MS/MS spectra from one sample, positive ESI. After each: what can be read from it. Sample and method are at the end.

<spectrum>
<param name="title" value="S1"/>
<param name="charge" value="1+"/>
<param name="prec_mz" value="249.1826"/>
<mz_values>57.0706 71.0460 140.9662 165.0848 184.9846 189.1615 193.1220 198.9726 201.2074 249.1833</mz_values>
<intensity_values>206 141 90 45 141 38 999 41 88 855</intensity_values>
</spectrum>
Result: Ion C16H25O2+, likely [M+H]+ of C16H24O2; structure open. A better scan would help confirm this. RT 923 s.
Possible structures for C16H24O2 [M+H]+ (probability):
- 3',5'-Bis(tert-butyl)-4'-hydroxyacetophenone, CC(=O)c1cc(C(C)(C)C)c(O)c(C(C)(C)C)c1 (13%)
- something else (87%)
Assigned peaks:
- 57.0706: C4H9+
- 193.1220: C12H17O2+
- 249.1833: precursor

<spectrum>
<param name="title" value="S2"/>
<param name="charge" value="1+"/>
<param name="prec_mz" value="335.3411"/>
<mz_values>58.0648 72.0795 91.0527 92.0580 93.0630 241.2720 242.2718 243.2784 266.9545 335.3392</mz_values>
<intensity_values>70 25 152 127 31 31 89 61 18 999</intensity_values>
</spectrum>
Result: Unassigned. RT 925 s.

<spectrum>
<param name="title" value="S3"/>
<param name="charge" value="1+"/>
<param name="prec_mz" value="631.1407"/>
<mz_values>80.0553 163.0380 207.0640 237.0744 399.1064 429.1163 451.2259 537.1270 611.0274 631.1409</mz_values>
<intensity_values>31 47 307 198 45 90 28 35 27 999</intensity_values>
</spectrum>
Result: Ion C31H28NaO13+, likely [M+Na]+ of C31H28O13; structure open. This ion alone may not settle the call. RT 928 s.
Assigned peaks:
- 163.0380: C9H7O3+
- 207.0640: C11H11O4+
- 237.0744: C12H13O5+
- 631.1409: precursor

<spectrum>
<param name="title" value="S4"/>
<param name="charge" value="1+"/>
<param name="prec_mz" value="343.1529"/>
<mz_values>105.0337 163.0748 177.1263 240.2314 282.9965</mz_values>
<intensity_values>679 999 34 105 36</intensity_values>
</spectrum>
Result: [M+H]+ of C20H22O5; best candidate, uncertain: Di(propylene glycol) dibenzoate, CC(COCC(C)OC(=O)c1ccccc1)OC(=O)c1ccccc1. RT 930 s.
Possible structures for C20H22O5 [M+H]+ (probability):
- Di(propylene glycol) dibenzoate, CC(COCC(C)OC(=O)c1ccccc1)OC(=O)c1ccccc1 (59%)
- 2-(2-benzoyloxypropoxy)propyl benzoate, CC(COC(=O)c1ccccc1)OCC(C)OC(=O)c1ccccc1 (11%)
- 3-(3-benzoyloxypropoxy)propyl benzoate, O=C(OCCCOCCCOC(=O)c1ccccc1)c1ccccc1 (10%)
- 2-(1-benzoyloxypropan-2-yloxy)propyl benzoate, CC(COC(=O)c1ccccc1)OC(C)COC(=O)c1ccccc1 (9%)
- something else (11%)
Assigned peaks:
- 105.0337: C7H5O+
- 163.0748: C10H11O2+

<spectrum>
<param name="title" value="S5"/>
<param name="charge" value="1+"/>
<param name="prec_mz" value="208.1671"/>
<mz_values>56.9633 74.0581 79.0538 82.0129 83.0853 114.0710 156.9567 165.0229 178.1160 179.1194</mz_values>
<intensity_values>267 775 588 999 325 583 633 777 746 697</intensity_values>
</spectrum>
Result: The ion is C11H23NNaO+. This ion alone may not settle the call. Some main peaks are unassigned, so the spectrum may be mixed. RT 932 s.

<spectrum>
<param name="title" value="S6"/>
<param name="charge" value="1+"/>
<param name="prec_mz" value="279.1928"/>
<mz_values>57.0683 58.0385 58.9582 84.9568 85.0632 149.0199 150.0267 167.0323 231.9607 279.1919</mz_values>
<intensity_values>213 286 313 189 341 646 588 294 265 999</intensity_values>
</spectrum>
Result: Best ion formula, uncertain: C15H28NaO3+. This ion alone may not settle the call. Some main peaks are unassigned, so the spectrum may be mixed. RT 933 s.

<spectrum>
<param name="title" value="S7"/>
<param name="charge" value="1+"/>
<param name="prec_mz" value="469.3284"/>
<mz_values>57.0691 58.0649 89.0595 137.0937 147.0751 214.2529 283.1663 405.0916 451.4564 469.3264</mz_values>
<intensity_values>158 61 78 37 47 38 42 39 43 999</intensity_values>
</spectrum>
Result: Not annotated. RT 933 s.

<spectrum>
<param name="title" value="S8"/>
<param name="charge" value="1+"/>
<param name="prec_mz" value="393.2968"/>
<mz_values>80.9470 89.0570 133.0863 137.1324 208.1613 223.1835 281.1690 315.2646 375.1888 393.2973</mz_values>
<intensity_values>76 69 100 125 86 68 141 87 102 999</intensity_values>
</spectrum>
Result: Not annotated. RT 934 s.

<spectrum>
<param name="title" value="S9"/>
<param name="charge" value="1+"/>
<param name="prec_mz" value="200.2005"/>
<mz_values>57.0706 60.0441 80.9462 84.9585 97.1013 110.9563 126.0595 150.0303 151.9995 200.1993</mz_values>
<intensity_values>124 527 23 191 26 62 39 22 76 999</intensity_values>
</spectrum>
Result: [M+H]+ of C12H25NO; best candidate, uncertain: N-(8-methylnonyl)acetamide, CC(=O)NCCCCCCCC(C)C. A better scan would help confirm this. RT 940 s.
Possible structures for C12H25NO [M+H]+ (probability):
- N-(8-methylnonyl)acetamide, CC(=O)NCCCCCCCC(C)C (58%)
- N-decylacetamide, CCCCCCCCCCNC(C)=O (16%)
- something else (26%)
Assigned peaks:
- 57.0706: C4H9+
- 60.0441: C2H6NO+
- 97.1013: C7H13+
- 200.1993: precursor

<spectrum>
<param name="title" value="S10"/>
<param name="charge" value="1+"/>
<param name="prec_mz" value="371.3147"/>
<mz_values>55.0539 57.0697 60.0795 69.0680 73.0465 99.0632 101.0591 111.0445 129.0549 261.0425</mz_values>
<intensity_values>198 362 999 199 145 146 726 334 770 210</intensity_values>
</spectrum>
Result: The ion is C22H43O4+. RT 942 s.
Assigned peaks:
- 55.0539: C4H7+
- 57.0697: C4H9+
- 101.0591: C5H9O2+
- 111.0445: C6H7O2+
- 129.0549: C6H9O3+

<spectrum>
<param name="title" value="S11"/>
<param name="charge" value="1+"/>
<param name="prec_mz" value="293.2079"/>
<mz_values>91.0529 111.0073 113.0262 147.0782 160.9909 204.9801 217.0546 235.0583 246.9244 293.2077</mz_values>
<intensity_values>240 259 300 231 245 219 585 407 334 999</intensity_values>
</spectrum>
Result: No confident match or formula. RT 944 s.

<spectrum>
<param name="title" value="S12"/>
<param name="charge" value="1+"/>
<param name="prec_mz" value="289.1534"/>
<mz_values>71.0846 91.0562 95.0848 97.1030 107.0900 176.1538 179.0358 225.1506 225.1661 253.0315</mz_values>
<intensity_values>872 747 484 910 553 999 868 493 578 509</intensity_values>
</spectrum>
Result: No confident match or formula. RT 946 s.

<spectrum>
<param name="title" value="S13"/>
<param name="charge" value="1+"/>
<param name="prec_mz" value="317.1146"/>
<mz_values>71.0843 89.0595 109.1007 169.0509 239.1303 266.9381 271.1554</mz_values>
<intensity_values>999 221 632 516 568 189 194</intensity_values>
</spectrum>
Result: No annotation. RT 947 s.

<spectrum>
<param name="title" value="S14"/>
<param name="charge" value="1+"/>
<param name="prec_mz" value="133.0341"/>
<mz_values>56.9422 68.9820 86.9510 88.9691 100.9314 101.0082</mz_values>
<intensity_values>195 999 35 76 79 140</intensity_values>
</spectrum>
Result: Probably not a sample metabolite as such: magnesium adduct ion, MgC3H9O4+. RT 951 s.

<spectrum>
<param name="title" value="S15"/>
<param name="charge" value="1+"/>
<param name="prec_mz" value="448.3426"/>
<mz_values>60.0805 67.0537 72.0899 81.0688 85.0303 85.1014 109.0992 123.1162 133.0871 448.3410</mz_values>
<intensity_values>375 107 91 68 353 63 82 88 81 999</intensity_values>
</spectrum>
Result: Best ion formula, uncertain: C27H46NO4+. RT 951 s.
Assigned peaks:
- 60.0805: C3H10N+
- 67.0537: C5H7+
- 81.0688: C6H9+
- 85.1014: C6H13+
- 123.1162: C9H15+
- 448.3410: precursor

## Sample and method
Organism: Mus musculus
Acquired on: 6545 Q-TOF LC/MS
Health: ARDS
Extract: chloroform-methanol-water (1:3:1)
Treatment: ARDS, LPS
Latitude and longitude as deposited: 40.00 N, 83.02 W
Material: bronchoalveolar lavage fluid
Project: Untargeted metabolomics of mice BALF (treatment of ARDS with EVs) (POS mode 1E4 1E3)
